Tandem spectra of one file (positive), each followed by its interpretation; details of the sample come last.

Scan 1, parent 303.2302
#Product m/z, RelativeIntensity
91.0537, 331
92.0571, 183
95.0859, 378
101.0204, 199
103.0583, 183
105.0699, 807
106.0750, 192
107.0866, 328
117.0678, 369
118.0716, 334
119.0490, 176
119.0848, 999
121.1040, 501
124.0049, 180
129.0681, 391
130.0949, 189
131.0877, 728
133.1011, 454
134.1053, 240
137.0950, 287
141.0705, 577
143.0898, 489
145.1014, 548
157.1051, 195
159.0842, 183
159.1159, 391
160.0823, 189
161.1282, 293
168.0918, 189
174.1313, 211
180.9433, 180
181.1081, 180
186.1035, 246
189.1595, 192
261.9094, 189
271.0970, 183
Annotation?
The ion is C20H31O2+. Some main peaks are unassigned, so the spectrum may be mixed. tR 6.7 min.

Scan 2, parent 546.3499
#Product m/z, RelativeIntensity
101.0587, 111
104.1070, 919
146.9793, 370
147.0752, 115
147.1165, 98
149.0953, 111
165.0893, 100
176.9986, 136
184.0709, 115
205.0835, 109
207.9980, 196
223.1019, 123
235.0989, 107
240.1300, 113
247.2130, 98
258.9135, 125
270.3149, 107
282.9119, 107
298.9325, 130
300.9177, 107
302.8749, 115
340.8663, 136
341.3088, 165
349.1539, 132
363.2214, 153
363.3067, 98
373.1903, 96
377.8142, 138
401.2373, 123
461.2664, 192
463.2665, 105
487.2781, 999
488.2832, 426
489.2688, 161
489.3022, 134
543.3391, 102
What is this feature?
A weak lead: LPC 18:0, C26H54NO7P, [M+Na]+. tR 6.8 min.
Annotated peaks: m/z 487.2781 C23H45NaO7P+ loss of C3H9N | m/z 461.2664 C21H43NaO7P+ loss of C5H11N | m/z 270.3149 C18H40N+ | m/z 147.1165 C11H15+ | m/z 104.1070 C5H14NO+ | m/z 101.0587 C5H9O2+

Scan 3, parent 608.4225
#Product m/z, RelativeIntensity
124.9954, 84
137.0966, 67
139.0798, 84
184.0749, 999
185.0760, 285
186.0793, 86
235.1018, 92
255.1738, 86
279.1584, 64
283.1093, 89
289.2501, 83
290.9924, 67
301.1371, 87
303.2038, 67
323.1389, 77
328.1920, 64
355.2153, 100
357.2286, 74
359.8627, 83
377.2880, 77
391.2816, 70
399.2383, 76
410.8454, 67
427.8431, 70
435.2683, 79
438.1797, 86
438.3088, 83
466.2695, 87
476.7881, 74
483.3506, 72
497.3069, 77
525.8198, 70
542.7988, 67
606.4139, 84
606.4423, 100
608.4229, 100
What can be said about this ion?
A weak lead: PC 23:0, C31H62NO8P, [M+H]+. tR 6.9 min.
Annotated peaks: m/z 608.4229 C31H63NO8P+ precursor | m/z 323.1389 C17H24O4P+ | m/z 289.2501 C20H33O+ | m/z 279.1584 C16H23O4+ | m/z 137.0966 C9H13O+

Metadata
Species: Acropora yongei
Acquired on: maXis
Extract: 70% methanol
Method: C18 UPLC, positive ESI, maXis Q-TOF
Material: coral tissue extract
Title: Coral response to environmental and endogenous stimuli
